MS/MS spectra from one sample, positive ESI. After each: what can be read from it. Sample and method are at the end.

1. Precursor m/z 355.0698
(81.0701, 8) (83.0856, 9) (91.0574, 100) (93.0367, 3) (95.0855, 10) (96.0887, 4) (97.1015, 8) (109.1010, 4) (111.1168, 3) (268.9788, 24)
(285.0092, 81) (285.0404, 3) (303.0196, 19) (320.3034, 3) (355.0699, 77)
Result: By mass alone: 97.1015 C7H13+, 95.0855 C7H11+, 83.0856 C6H11+, 81.0701 C6H9+. RT 11.2 min.

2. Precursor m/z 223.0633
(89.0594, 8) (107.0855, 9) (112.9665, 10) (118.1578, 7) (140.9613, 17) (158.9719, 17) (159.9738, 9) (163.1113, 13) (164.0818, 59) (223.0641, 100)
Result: Probably not a sample metabolite as such: iron adduct ion, FeC8H18NONa+. This scan alone may not settle the call. RT 11.2 min.

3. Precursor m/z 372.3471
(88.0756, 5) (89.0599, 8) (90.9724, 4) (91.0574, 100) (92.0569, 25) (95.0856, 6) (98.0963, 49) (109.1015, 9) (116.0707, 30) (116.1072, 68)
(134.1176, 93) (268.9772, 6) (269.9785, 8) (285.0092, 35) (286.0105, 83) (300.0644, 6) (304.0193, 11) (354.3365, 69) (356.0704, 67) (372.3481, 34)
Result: Neutral losses: H2O to 354.3365. C22H46NO3+; most likely C22H45NO3 as [M+H]+. No structure assigned. RT 11.2 min.

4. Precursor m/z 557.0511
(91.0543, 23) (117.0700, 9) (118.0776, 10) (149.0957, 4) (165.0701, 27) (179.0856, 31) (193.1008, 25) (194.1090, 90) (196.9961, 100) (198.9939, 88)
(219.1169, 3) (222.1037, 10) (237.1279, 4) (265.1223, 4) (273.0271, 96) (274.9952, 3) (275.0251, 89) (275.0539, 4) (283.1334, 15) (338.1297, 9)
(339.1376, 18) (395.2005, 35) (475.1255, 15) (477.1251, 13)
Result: By mass alone: 117.0700 C9H9+, 91.0543 C7H7+. Possible markers: 91.0543 (benzyl or tropylium). RT 11.3 min.

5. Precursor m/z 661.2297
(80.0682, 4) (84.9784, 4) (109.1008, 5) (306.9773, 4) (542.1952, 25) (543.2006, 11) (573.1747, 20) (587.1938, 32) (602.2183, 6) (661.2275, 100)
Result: Tentative composition C37H33N4O8+. RT 11.3 min.

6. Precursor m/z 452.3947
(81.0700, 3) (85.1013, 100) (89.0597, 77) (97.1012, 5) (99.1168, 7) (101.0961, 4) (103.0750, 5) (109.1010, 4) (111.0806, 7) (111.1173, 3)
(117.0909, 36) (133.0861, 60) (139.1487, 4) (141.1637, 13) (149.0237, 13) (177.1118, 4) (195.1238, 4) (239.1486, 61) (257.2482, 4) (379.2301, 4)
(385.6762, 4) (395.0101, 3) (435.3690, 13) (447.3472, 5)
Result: Neutral losses: NH3 to 435.3690. Tentatively CCCCCCCCCCCCCCOCCOCCOCCOCCOCCO or a related isomer (C24H50O6, [M+NH4]+). Class: Organooxygen compounds. RT 11.3 min.
Ranked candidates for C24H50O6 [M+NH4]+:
- CCCCCCCCCCCCCCOCCOCCOCCOCCOCCO (68%)
- not listed (32%)

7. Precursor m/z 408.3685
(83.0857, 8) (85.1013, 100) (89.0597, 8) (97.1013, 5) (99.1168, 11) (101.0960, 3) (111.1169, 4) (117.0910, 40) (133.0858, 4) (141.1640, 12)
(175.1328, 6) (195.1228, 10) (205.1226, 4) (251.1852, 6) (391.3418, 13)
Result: Neutral losses: NH3 to 391.3418. Tentatively 2-[2-[2-(2-tetradecoxyethoxy)ethoxy]ethoxy]ethanol, CCCCCCCCCCCCCCOCCOCCOCCOCCO or a related isomer (C22H46O5, [M+NH4]+). Class: Organooxygen compounds. RT 11.3 min.
Ranked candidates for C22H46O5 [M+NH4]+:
- CCCCCCCCCCOCC(C)OCC(C)OCC(C)OCC(C)O (25%)
- 2-[2-[2-(2-tetradecoxyethoxy)ethoxy]ethoxy]ethanol, CCCCCCCCCCCCCCOCCOCCOCCOCCO (14%)
- 1-[2-[2-[2-(2-butoxyethoxy)ethoxy]ethoxy]ethoxy]decane, CCCCCCCCCCOCCOCCOCCOCCOCCCC (10%)
- not listed (51%)

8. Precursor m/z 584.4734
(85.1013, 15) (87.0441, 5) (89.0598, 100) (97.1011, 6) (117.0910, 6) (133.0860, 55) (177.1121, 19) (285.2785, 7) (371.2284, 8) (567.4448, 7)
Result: Tentatively CCCCCCCCCCCCCCOCCOCCOCCOCCOCCOCCOCCOCCO or a related isomer (C30H62O9, [M+NH4]+). Class: Organooxygen compounds. RT 11.3 min.
Ranked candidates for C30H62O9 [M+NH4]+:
- CCCCCCCCCCCCCCOCCOCCOCCOCCOCCOCCOCCOCCO (65%)
- not listed (35%)

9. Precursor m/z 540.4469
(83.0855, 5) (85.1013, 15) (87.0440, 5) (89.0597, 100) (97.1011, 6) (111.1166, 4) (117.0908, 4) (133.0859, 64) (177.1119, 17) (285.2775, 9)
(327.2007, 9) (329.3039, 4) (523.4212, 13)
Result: Neutral losses: NH3 to 523.4212. Tentatively CCCCCCCCCCCCCCOCCOCCOCCOCCOCCOCCOCCO or a related isomer (C28H58O8, [M+NH4]+). Class: Organooxygen compounds. RT 11.3 min.
Ranked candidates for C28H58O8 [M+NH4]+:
- CCCCCCCCCCCCCCOCCOCCOCCOCCOCCOCCOCCO (54%)
- not listed (46%)

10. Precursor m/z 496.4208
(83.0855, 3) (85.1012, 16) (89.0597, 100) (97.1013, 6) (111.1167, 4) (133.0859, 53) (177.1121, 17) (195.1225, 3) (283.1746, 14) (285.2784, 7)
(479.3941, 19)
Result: Neutral losses: NH3 to 479.3941. Tentatively 3,6,9,12,15,18-Hexaoxadotriacontan-1-ol, CCCCCCCCCCCCCCOCCOCCOCCOCCOCCOCCO or a related isomer (C26H54O7, [M+NH4]+). Class: Organooxygen compounds. RT 11.3 min.
Ranked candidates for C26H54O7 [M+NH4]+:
- 3,6,9,12,15,18-Hexaoxadotriacontan-1-ol, CCCCCCCCCCCCCCOCCOCCOCCOCCOCCOCCO (59%)
- not listed (41%)

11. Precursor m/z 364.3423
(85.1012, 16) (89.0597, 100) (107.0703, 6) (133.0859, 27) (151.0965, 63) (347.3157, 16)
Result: Neutral losses: NH3 to 347.3157. Tentatively 2-[2-(2-tetradecoxyethoxy)ethoxy]ethanol, CCCCCCCCCCCCCCOCCOCCOCCO or a related isomer (C20H42O4, [M+NH4]+). Class: Organooxygen compounds. RT 11.4 min.
Ranked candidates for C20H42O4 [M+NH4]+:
- 2-[2-(2-tetradecoxyethoxy)ethoxy]ethanol, CCCCCCCCCCCCCCOCCOCCOCCO (61%)
- not listed (39%)

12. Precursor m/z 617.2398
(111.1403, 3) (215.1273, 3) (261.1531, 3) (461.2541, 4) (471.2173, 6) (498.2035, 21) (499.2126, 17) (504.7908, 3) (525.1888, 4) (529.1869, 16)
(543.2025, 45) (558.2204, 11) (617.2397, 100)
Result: Tentative composition C36H33N4O6+. RT 11.4 min.
Ranked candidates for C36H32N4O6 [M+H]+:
- C=CC1=C(C)C2=NC1=CC1=NC(=CC3=NC4=C(C5=NC(=C2)C(C)=C5C=CC(=O)OC)C(O)(C(=O)OC)C(=O)C4=C3C)C(CC)=C1C (in silico) (7%)
- C=CC1=C(C)c2cc3[nH]c(cc4nc(c5c6[nH]c(cc1n2)c(CC)c6C(=O)C5(O)C(=O)OC)C(C=CC(=O)O)=C4C)c(C)c3C=C (in silico) (3%)
- not listed (90%)

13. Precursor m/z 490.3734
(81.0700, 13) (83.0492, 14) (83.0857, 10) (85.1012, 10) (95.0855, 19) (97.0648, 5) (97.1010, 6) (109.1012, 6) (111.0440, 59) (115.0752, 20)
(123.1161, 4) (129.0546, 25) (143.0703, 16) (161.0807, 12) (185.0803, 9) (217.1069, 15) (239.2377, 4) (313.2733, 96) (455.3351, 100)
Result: Neutral losses: H2O + NH3 to 455.3351. Tentatively CCCCCCCCCCCC(=O)OC(CO)COC(=O)CCCCCCCC(=O)OCC or a related isomer (C26H48O7, [M+NH4]+). Class: Glycerolipids. RT 11.5 min.

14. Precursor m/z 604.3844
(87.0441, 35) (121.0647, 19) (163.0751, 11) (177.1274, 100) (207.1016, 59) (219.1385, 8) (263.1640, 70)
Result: Likely Cc1cc(CCC(=O)OCCOCCOCCOC(=O)CCc2cc(C)c(O)c(C(C)(C)C)c2)cc(C(C)(C)C)c1O (C34H50O8, [M+NH4]+). Class: Benzene and substituted derivatives. RT 11.5 min.
Ranked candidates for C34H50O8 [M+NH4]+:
- Cc1cc(CCC(=O)OCCOCCOCCOC(=O)CCc2cc(C)c(O)c(C(C)(C)C)c2)cc(C(C)(C)C)c1O (85%)
- not listed (15%)

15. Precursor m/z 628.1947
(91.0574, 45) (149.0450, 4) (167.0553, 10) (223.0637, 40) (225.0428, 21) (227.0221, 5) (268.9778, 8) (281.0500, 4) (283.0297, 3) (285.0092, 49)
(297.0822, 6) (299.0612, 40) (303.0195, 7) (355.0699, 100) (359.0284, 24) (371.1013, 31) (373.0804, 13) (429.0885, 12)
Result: Likely siloxane background ion. RT 11.5 min.

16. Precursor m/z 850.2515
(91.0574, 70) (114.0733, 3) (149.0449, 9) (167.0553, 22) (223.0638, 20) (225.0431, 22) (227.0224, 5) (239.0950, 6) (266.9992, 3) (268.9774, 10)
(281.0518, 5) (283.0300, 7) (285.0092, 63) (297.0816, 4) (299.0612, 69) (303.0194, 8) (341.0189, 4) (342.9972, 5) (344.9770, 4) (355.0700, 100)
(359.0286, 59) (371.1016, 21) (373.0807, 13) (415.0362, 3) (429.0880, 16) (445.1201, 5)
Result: Likely siloxane background ion. RT 11.6 min.

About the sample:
Source given for the study: environmental samples
Mass spectrometer: Q Exactive
Method: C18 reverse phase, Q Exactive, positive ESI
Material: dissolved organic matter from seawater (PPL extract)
Extract: solid phase extraction (PPL), methanol
Data set: Lab ETNP 2017 and 2018
Keywords: DOM, marine metabolomes
MassIVE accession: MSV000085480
